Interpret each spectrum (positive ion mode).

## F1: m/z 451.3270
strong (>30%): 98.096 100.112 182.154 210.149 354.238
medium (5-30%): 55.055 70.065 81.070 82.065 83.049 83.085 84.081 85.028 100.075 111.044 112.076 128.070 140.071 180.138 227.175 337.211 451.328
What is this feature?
Best ion formula, uncertain: C24H43N4O4+. (p = 0.67). CE 27.5.
Peaks: 451.328 precursor; 354.238 C18H32N3O4+ loss of C6H11N; 337.211 C18H29N2O4+; 227.175 C12H23N2O2+; 210.149 C12H20NO2+; 182.154 C11H20NO+; 180.138 C11H18NO+; 140.071 C7H10NO2+; 128.070 C6H10NO2+; 112.076 C6H10NO+; 111.044 C6H7O2+; 100.112 C6H14N+; 100.075 C5H10NO+; 98.096 C6H12N+; 85.028 C4H5O2+; 84.081 C5H10N+; 83.085 C6H11+; 83.049 C5H7O+; 82.065 C5H8N+; 81.070 C6H9+; 70.065 C4H8N+; 55.055 C4H7+
Structure candidates for C24H42N4O4 [M+H]+, most likely first: O=C1CC=CCC(=O)NCCCCCCNC(=O)CCCCC(=O)NCCCCCCN1 (in silico) (0.12); something else (0.88)

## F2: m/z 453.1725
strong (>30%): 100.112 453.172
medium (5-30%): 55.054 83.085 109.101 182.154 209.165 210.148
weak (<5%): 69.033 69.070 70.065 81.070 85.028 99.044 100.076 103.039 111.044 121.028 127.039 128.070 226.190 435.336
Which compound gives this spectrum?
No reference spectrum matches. Tentative formulas, best first: C17H29N2O12+ (score 0.34, explains 92%). Small ions: 128.070 C6H10NO2+, 127.039 C6H7O3+, 111.044 C6H7O2+, 109.101 C8H13+, 103.039 C4H7O3+, 100.112 C6H14N+, 100.076 C5H10NO+, 99.044 C5H7O2+, 85.028 C4H5O2+, 83.085 C6H11+, 81.070 C6H9+, 70.065 C4H8N+, 69.070 C5H9+, 69.033 C4H5O+, 55.054 C4H7+. CE 27.5.

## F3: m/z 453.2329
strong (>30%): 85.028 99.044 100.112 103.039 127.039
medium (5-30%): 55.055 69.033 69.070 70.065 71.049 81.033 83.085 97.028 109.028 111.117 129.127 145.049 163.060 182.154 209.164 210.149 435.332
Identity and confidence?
C20H37O11+; most likely C20H36O11 as [M+H]+. No structure assigned. (p = 0.84). CE 27.5.
Peaks: 163.060 C6H11O5+; 145.049 C6H9O4+; 129.127 C8H17O+; 127.039 C6H7O3+; 111.117 C8H15+; 109.028 C6H5O2+; 103.039 C4H7O3+; 99.044 C5H7O2+; 97.028 C5H5O2+; 85.028 C4H5O2+; 83.085 C6H11+; 81.033 C5H5O+; 71.049 C4H7O+; 69.070 C5H9+; 69.033 C4H5O+; 55.055 C4H7+

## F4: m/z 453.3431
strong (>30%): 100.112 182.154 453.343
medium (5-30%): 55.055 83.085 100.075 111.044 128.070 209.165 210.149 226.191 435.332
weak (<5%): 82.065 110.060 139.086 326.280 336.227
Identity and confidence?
[M+H]+ of C24H44N4O4; best candidate, uncertain: O=C1CCCCC(=O)NCCCCCCNC(=O)CCCCC(=O)NCCCCCCN1. (p = 0.64). CE 27.5.
Peaks: 453.343 precursor; 435.332 C24H43N4O3+ loss of H2O; 326.280 C18H36N3O2+; 226.191 C12H24N3O+; 210.149 C12H20NO2+; 209.165 C12H21N2O+; 182.154 C11H20NO+; 139.086 C7H11N2O+; 128.070 C6H10NO2+; 111.044 C6H7O2+; 100.112 C6H14N+; 100.075 C5H10NO+; 83.085 C6H11+; 55.055 C4H7+
Structure candidates for C24H44N4O4 [M+H]+, most likely first: O=C1CCCCC(=O)NCCCCCCNC(=O)CCCCC(=O)NCCCCCCN1 (0.64); O=C1CCCCCNC(=O)CCCCCNC(=O)CCCCCNC(=O)CCCCCN1 (0.03); something else (0.33)

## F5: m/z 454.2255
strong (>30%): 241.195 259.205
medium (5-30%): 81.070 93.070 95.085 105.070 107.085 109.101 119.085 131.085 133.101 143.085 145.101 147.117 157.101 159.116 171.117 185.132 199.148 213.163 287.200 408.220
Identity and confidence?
Best ion formula, uncertain: C23H36NO6S+. (p = 0.80). CE 27.5.
Peaks: 408.220 C22H34NO4S+ loss of CH2O2; 287.200 C19H27O2+; 259.205 C18H27O+; 241.195 C18H25+; 213.163 C16H21+; 199.148 C15H19+; 185.132 C14H17+; 171.117 C13H15+; 159.116 C12H15+; 157.101 C12H13+; 147.117 C11H15+; 145.101 C11H13+; 143.085 C11H11+; 133.101 C10H13+; 131.085 C10H11+; 119.085 C9H11+; 109.101 C8H13+; 107.085 C8H11+; 105.070 C8H9+; 95.085 C7H11+; 93.070 C7H9+; 81.070 C6H9+

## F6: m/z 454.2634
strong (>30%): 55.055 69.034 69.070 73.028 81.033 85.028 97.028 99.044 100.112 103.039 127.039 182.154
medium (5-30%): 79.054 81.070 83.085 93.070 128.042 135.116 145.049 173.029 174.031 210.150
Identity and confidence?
Best ion formula, uncertain: C20H40NO10+. (p = 0.63). CE 27.5.
Peaks: 182.154 C11H20NO+; 173.029 C3H9O8+; 145.049 C6H9O4+; 135.116 C10H15+; 127.039 C6H7O3+; 103.039 C4H7O3+; 99.044 C5H7O2+; 97.028 C5H5O2+; 93.070 C7H9+; 85.028 C4H5O2+; 83.085 C6H11+; 81.070 C6H9+; 81.033 C5H5O+; 79.054 C6H7+; 73.028 C3H5O2+; 69.070 C5H9+; 69.034 C4H5O+; 55.055 C4H7+

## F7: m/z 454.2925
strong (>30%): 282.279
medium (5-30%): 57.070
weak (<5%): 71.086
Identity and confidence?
Tentatively GPNAE 16:0, CCCCCCCCCCCCCCCC(=O)NCCOP(=O)(O)OCC(O)CO or a related isomer (C21H44NO7P, [M+H]+). (p = 0.68). CE 27.5.
Peaks: 282.279 C18H36NO+; 57.070 C4H9+
Structure candidates for C21H44NO7P [M+H]+, most likely first: GPNAE 16:0, CCCCCCCCCCCCCCCC(=O)NCCOP(=O)(O)OCC(O)CO (0.68); something else (0.32)

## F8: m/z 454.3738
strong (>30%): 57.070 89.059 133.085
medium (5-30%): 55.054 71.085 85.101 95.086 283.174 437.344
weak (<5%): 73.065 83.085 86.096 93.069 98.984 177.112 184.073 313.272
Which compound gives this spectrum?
Tentatively CCCCCCCCCCCOCCOCCOCCOCCOCCOCCO or a related isomer (C23H48O7, [M+NH4]+). (p = 0.65). CE 27.5.
Peaks: 283.174 C12H27O7+; 133.085 C6H13O3+; 95.086 C7H11+; 93.069 C7H9+; 89.059 C4H9O2+; 85.101 C6H13+; 71.085 C5H11+; 57.070 C4H9+; 55.054 C4H7+
Structure candidates for C23H48O7 [M+NH4]+, most likely first: CCCCCCCCCCCOCCOCCOCCOCCOCCOCCO (0.65); something else (0.35)

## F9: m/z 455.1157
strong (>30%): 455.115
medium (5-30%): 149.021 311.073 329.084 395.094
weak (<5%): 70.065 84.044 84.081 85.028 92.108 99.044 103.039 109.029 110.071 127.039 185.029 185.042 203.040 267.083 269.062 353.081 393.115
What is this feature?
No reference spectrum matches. Formula: undetermined. Losses from the precursor: C2H4O2 to 395.094. Small ions: 127.039 C6H7O3+, 110.071 C5H8N3+, 109.029 C6H5O2+, 103.039 C4H7O3+, 99.044 C5H7O2+, 85.028 C4H5O2+, 84.081 C5H10N+, 84.044 C4H6NO+, 70.065 C4H8N+. Often a marker: 110.071 (histidine immonium), 84.044 (glutamate or glutamine fragment), 70.065 (proline immonium); isomers are possible. CE 27.5.

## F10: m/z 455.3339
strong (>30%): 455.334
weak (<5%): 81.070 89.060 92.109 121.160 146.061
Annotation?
Best ion formula, uncertain: C24H48NaO6+. CE 27.5.

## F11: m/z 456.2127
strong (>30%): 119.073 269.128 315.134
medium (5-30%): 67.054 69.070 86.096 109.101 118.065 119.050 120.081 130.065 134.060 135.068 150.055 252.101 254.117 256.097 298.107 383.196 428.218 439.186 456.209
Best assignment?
Tentatively Renieramide, CC(C)CC1NC(=O)C(N)Cc2ccc(O)c(c2)Oc2ccc(cc2)CC(C(=O)O)NC1=O or a related isomer (C24H29N3O6, [M+H]+). (p = 0.51). CE 27.5.
Peaks: 456.209 precursor; 439.186 C24H27N2O6+ loss of NH3; 428.218 C23H30N3O5+ loss of CO; 383.196 C22H27N2O4+ loss of C2H3NO2; 315.134 C17H19N2O4+; 298.107 C17H16NO4+; 269.128 C16H17N2O2+; 256.097 C15H14NO3+; 254.117 C16H16NO2+; 252.101 C16H14NO2+; 150.055 C8H8NO2+; 135.068 C8H9NO+•; 134.060 C8H8NO+; 130.065 C9H8N+; 120.081 C8H10N+; 119.073 C8H9N+•; 119.050 C8H7O+; 118.065 C8H8N+; 109.101 C8H13+; 86.096 C5H12N+; 69.070 C5H9+; 67.054 C5H7+
Structure candidates for C24H29N3O6 [M+H]+, most likely first: Renieramide, CC(C)CC1NC(=O)C(N)Cc2ccc(O)c(c2)Oc2ccc(cc2)CC(C(=O)O)NC1=O (0.35); CCC(C)C1NC(=O)C(N)Cc2ccc(O)c(c2)Oc2ccc(cc2)CC(C(=O)O)NC1=O (in silico) (0.07); something else (0.58)

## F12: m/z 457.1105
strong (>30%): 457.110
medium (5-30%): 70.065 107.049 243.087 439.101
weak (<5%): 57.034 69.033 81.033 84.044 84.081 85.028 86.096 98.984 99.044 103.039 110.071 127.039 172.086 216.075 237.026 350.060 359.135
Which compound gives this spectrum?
[M+H]+ of C17H21N4O9P, probably flavin mononucleotide, Cc1cc2nc3c(O)nc(=O)nc-3n(CC(O)C(O)C(O)COP(=O)(O)O)c2cc1C. (p = 0.82). CE 27.5.
Peaks: 457.110 precursor; 439.101 C17H20N4O8P+ loss of H2O; 359.135 C17H19N4O5+ (*CC(O)C(O)C(O)Cn1c2nc(=O)nc(O)c-2nc2cc(C)c(C)cc21); 243.087 C12H11N4O2+ (*n1c2nc(=O)nc(O)c-2nc2cc(C)c(C)cc21); 237.026 C8H5N4O5+; 172.086 C10H10N3+; 127.039 C6H7O3+; 110.071 C5H8N3+; 107.049 C7H7O+; 103.039 C4H7O3+; 99.044 C5H7O2+; 98.984 H4O4P+; 86.096 C5H12N+; 85.028 C4H5O2+; 84.081 C5H10N+; 84.044 C4H6NO+; 81.033 C5H5O+; 70.065 C4H8N+; 69.033 C4H5O+; 57.034 C3H5O+
Structure candidates for C17H21N4O9P [M+H]+, most likely first: flavin mononucleotide, Cc1cc2nc3c(O)nc(=O)nc-3n(CC(O)C(O)C(O)COP(=O)(O)O)c2cc1C (0.82); Cc1cc2nc3c(=O)[nH]c(=O)nc-3n(CC(O)C(OP(=O)(O)O)C(O)CO)c2cc1C (0.04); something else (0.14)

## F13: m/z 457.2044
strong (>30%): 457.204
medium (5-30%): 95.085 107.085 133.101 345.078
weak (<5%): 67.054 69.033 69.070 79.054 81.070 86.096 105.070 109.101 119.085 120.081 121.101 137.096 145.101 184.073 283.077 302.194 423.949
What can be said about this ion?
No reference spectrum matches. Formula: undetermined. Small ions: 145.101 C11H13+, 137.096 C9H13O+, 133.101 C10H13+, 121.101 C9H13+, 119.085 C9H11+, 109.101 C8H13+, 107.085 C8H11+, 105.070 C8H9+, 95.085 C7H11+, 86.096 C5H12N+, 81.070 C6H9+, 79.054 C6H7+, 69.070 C5H9+, 69.033 C4H5O+, 67.054 C5H7+. CE 27.5.

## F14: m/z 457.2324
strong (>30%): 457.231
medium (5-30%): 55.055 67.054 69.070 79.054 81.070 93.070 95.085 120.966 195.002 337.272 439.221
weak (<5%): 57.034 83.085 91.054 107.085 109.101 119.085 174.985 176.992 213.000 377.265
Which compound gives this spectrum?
A weak lead: LPA 18:2, C21H39O7P, [M+Na]+. (p = 0.51). CE 27.5.
Peaks: 457.231 precursor; 439.221 C21H37NaO6P+ loss of H2O; 377.265 C21H38NaO4+ loss of HPO3; 337.272 C19H38NaO3+; 195.002 C3H9NaO6P+; 176.992 C3H7NaO5P+; 119.085 C9H11+; 109.101 C8H13+; 107.085 C8H11+; 95.085 C7H11+; 93.070 C7H9+; 91.054 C7H7+; 83.085 C6H11+; 81.070 C6H9+; 79.054 C6H7+; 69.070 C5H9+; 67.054 C5H7+; 57.034 C3H5O+; 55.055 C4H7+

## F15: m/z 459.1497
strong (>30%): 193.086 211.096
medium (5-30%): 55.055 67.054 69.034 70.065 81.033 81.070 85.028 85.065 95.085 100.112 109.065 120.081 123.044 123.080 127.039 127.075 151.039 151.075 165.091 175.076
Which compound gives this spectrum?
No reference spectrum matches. Formula: undetermined. Small ions: 127.075 C7H11O2+, 127.039 C6H7O3+, 123.080 C8H11O+, 123.044 C7H7O2+, 120.081 C8H10N+, 109.065 C7H9O+, 100.112 C6H14N+, 95.085 C7H11+, 85.065 C5H9O+, 85.028 C4H5O2+, 81.070 C6H9+, 81.033 C5H5O+, 70.065 C4H8N+, 69.034 C4H5O+, 67.054 C5H7+, 55.055 C4H7+. Often a marker: 120.081 (phenylalanine immonium), 70.065 (proline immonium); isomers are possible. CE 27.5.

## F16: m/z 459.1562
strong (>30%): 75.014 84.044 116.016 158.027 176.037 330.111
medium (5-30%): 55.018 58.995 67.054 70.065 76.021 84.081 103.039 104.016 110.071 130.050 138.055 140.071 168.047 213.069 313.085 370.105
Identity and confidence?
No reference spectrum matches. Formula: undetermined. Small ions: 140.071 C7H10NO2+, 138.055 C7H8NO2+, 130.050 C5H8NO3+, 110.071 C5H8N3+, 103.039 C4H7O3+, 84.081 C5H10N+, 84.044 C4H6NO+, 70.065 C4H8N+, 67.054 C5H7+, 55.018 C3H3O+. Often a marker: 84.044 (glutamate or glutamine fragment), 70.065 (proline immonium); isomers are possible. CE 27.5.

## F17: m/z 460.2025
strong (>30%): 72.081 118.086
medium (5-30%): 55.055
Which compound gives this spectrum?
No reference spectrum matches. Tentative formulas, best first: C17H34NO13+ (score 0.86, explains 93%); C30H26N3O2+ (score 0.10, explains 89%). Small ions: 118.086 C5H12NO2+, 72.081 C4H10N+, 55.055 C4H7+. CE 27.5.

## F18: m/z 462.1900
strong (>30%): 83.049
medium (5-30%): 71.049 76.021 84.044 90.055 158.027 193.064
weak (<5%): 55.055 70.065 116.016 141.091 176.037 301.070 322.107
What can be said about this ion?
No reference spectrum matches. Tentative formulas, best first: C19H32N3O8S+ (score 0.61, explains 100%). The first would be C19H31N3O8S as [M+H]+. Assuming C19H32N3O8S+: main product ions: 158.027 C6H8NO2S+, 90.055 C3H8NO2+, 84.044 C4H6NO+, 83.049 C5H7O+, 76.021 C2H6NS+, 71.049 C4H7O+, 55.055 C4H7+. CE 27.5.

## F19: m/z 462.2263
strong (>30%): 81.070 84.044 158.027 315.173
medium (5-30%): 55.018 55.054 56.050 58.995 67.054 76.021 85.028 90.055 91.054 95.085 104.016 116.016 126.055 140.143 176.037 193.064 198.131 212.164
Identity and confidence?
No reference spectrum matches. Tentative formulas, best first: C20H36N3O7S+ (score 0.51, explains 100%). The first would be C20H35N3O7S as [M+H]+. Assuming C20H36N3O7S+: peaks explained: 315.173 C15H27N2O3S+, 212.164 C12H22NO2+, 198.131 C11H20NS+, 176.037 C6H10NO3S+, 158.027 C6H8NO2S+, 140.143 C9H18N+, 126.055 C6H8NO2+, 116.016 C4H6NOS+, 104.016 C3H6NOS+, 95.085 C7H11+, 91.054 C7H7+, 90.055 C3H8NO2+, 85.028 C4H5O2+, 84.044 C4H6NO+, 81.070 C6H9+, 76.021 C2H6NS+, 67.054 C5H7+, 58.995 C2H3S+, 56.050 C3H6N+, 55.054 C4H7+, 55.018 C3H3O+. CE 27.5.

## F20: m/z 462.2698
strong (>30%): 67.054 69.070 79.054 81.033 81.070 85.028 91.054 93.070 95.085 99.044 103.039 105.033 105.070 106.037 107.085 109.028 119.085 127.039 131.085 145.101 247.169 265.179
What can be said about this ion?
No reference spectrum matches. Tentative formulas, best first: C22H40NO9+ (score 0.81, explains 96%). The first would be C22H36O9 as [M+NH4]+. Assuming C22H40NO9+: fragment formulas: 265.179 C16H25O3+, 247.169 C16H23O2+, 145.101 C11H13+, 131.085 C10H11+, 127.039 C6H7O3+, 119.085 C9H11+, 109.028 C6H5O2+, 107.085 C8H11+, 105.070 C8H9+, 105.033 C7H5O+, 103.039 C4H7O3+, 99.044 C5H7O2+, 95.085 C7H11+, 93.070 C7H9+, 91.054 C7H7+, 85.028 C4H5O2+, 81.070 C6H9+, 81.033 C5H5O+, 79.054 C6H7+, 69.070 C5H9+, 67.054 C5H7+. CE 27.5.

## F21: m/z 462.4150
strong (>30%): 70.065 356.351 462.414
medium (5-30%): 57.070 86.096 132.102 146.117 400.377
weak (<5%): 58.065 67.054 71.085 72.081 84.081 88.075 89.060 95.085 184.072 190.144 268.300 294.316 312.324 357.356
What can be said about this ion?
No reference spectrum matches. Tentative formulas, best first: C26H56NO5+ (score 0.85, explains 93%). Assuming C26H56NO5+: peaks explained: 400.377 C24H50NO3+, 356.351 C22H46NO2+, 312.324 C20H42NO+, 71.085 C5H11+, 57.070 C4H9+. CE 27.5.

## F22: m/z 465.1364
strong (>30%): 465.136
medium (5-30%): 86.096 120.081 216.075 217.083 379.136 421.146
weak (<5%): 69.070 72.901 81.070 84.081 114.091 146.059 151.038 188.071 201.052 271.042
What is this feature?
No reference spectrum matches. Tentative formulas, best first: C18H29N2O8S2+ (score 0.25, explains 95%). Losses from the precursor: CO2 to 421.146, C3H2O3 to 379.136. Small ions: 120.081 C8H10N+, 86.096 C5H12N+. Often a marker: 120.081 (phenylalanine immonium), 86.096 (leucine or isoleucine immonium); isomers are possible. CE 27.5.

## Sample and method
Source given for the study: Glycine max
MS platform: Q Exactive
Project: Reference metabolome of Glycine max, several tissues, redundant spectra removed
